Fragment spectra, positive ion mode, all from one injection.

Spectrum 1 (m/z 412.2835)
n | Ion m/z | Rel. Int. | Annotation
1 | 95.0853 | 4 | 
2 | 97.0646 | 5 | C6H9O+
3 | 109.1009 | 4 | C8H13+
4 | 119.0853 | 4 | C9H11+
5 | 143.0852 | 10 | C11H11+
6 | 170.1171 | 17 | C9H16NO2+
7 | 182.1172 | 69 | C10H16NO2+
8 | 183.1206 | 4 | 
9 | 196.0963 | 10 | C10H14NO3+
10 | 196.1330 | 7 | C11H18NO2+
11 | 201.1633 | 4 | C15H21+
12 | 213.1633 | 13 | C16H21+
13 | 214.1068 | 100 | 
14 | 215.1105 | 7 | 
15 | 217.1946 | 8 | C16H25+
16 | 224.1639 | 6 | C13H22NO2+
17 | 225.1634 | 11 | C17H21+
18 | 231.1737 | 8 | C16H23O+
19 | 384.2891 | 8 | C25H38NO2+
20 | 394.2729 | 23 | C26H36NO2+
21 | 395.2769 | 4 | 
22 | 412.2834 | 50 | C26H38NO3+ precursor
Result: Composition C26H38NO3+; not identified further. Likely class: Prenol lipids. Elutes at 7.2 min.

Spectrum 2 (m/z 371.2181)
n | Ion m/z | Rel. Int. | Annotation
1 | 55.0545 | 37 | C4H7+
2 | 57.0700 | 32 | C4H9+
3 | 69.0698 | 34 | C5H9+
4 | 71.0854 | 38 | C5H11+
5 | 95.0850 | 35 | C7H11+
6 | 97.1010 | 95 | C7H13+
7 | 101.0595 | 56 | C5H9O2+
8 | 107.0489 | 29 | C7H7O+
9 | 111.0438 | 43 | C6H7O2+
10 | 129.0544 | 87 | C6H9O3+
11 | 141.0655 | 31 | 
12 | 147.0649 | 100 | C6H11O4+
13 | 149.1318 | 25 | C11H17+
14 | 173.1318 | 26 | C13H17+
15 | 178.0859 | 44 | 
16 | 196.0964 | 95 | 
17 | 200.0912 | 32 | 
18 | 229.1940 | 30 | C17H25+
19 | 248.0549 | 29 | 
20 | 352.1896 | 39 | 
21 | 354.2417 | 37 | 
22 | 371.2151 | 49 | C21H32NaO4+ precursor
Result: C21H32NaO4+; most likely C21H32O4 as [M+Na]+. No structure assigned. A better scan would help confirm this. Elutes at 7.1 min.

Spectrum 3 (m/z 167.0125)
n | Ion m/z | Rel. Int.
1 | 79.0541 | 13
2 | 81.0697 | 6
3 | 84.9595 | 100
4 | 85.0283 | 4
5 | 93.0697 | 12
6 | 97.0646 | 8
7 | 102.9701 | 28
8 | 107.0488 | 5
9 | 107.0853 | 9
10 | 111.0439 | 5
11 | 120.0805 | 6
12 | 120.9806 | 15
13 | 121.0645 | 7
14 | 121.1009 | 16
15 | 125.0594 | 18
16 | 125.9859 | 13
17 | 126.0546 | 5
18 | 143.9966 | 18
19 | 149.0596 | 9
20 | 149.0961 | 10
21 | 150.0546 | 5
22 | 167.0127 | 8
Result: Best ion formula, uncertain: C11H3O2+. May be an in-source fragment. Much of the strong signal is not assigned to this ion. Elutes at 7.2 min.

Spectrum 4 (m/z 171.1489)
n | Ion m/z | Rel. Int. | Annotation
1 | 55.0545 | 3 | C4H7+
2 | 57.0701 | 4 | C4H9+
3 | 67.0543 | 2 | 
4 | 69.0700 | 2 | 
5 | 72.0443 | 35 | C3H6NO+
6 | 81.0698 | 4 | C6H9+
7 | 83.0853 | 10 | C6H11+
8 | 84.0443 | 6 | C4H6NO+
9 | 89.0708 | 64 | C3H9N2O+
10 | 100.1119 | 14 | C6H14N+
11 | 102.0183 | 4 | 
12 | 107.0854 | 3 | C8H11+
13 | 109.1010 | 4 | C8H13+
14 | 111.0437 | 4 | 
15 | 111.0803 | 3 | C7H11O+
16 | 125.0598 | 3 | 
17 | 125.0960 | 3 | C8H13O+
18 | 130.0497 | 7 | 
19 | 148.9767 | 5 | 
20 | 153.0544 | 2 | 
21 | 153.0905 | 5 | 
22 | 171.1488 | 100 | C9H19N2O+ precursor
Result: Tentatively 3-Cyclohexyl-1,1-dimethylurea, CN(C)C(=O)NC1CCCCC1 (C9H18N2O, [M+H]+). Elutes at 7.2 min.
Structure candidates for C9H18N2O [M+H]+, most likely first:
3-Cyclohexyl-1,1-dimethylurea, CN(C)C(=O)NC1CCCCC1 (0.60)
other (0.40)

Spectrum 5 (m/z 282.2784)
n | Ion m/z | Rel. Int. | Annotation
1 | 55.0545 | 7 | C4H7+
2 | 57.0701 | 12 | C4H9+
3 | 67.0543 | 7 | C5H7+
4 | 69.0698 | 18 | C5H9+
5 | 71.0853 | 8 | C5H11+
6 | 81.0697 | 12 | C6H9+
7 | 83.0853 | 15 | C6H11+
8 | 85.1011 | 5 | C6H13+
9 | 95.0853 | 11 | C7H11+
10 | 97.0646 | 5 | C6H9O+
11 | 97.1010 | 13 | C7H13+
12 | 107.0852 | 6 | C8H11+
13 | 109.1009 | 8 | C8H13+
14 | 111.1166 | 5 | C8H15+
15 | 114.0912 | 4 | C6H12NO+
16 | 121.1010 | 7 | C9H13+
17 | 135.1164 | 6 | C10H15+
18 | 149.1318 | 4 | C11H17+
19 | 242.0758 | 40 | 
20 | 247.2408 | 6 | C18H31+
21 | 265.2515 | 4 | C18H33O+
22 | 282.2784 | 100 | C18H36NO+ precursor
Result: Composition C18H36NO+; not identified further. Elutes at 7.2 min.

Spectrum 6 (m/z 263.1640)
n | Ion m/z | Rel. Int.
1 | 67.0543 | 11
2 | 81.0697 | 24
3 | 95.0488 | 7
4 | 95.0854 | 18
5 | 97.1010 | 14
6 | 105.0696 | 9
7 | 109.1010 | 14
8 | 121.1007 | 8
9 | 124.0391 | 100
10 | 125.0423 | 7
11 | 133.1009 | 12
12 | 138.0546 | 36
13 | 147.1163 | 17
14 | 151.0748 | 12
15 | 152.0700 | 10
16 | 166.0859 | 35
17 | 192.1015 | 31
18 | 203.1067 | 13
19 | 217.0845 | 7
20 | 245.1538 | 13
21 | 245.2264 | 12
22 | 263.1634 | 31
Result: C16H23O3+; most likely C16H22O3 as [M+H]+. No structure assigned. Elutes at 7.2 min.

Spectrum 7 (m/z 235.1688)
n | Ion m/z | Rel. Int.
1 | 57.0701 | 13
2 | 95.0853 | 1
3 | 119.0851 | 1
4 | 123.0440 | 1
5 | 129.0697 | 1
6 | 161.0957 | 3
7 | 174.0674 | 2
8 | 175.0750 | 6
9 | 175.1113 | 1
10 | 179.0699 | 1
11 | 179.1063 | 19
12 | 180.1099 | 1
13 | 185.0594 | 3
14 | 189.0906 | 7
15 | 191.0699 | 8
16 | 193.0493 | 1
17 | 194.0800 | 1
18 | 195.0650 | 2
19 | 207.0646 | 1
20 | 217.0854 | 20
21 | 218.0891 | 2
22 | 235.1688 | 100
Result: C15H23O2+; most likely C15H22O2 as [M+H]+. No structure assigned. Elutes at 7.2 min.

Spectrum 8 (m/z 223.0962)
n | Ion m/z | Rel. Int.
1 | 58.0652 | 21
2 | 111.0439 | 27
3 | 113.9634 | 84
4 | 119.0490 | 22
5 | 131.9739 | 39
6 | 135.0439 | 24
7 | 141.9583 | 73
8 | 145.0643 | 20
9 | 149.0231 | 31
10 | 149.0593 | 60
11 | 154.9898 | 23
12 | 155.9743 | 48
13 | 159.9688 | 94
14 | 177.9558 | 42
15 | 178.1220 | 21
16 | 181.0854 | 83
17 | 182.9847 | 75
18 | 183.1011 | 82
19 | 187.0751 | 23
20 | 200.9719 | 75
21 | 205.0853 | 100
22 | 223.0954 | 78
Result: C12H15O4+; most likely C12H14O4 as [M+H]+. No structure assigned. Much of the strong signal is not assigned to this ion. Elutes at 7.2 min.

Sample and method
Mass spectrometer: Q Exactive
Sample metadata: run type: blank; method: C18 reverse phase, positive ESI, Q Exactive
Title: Chemical and Genetic Fungal Diversity
Keywords: LCMS, ALTERNARIA
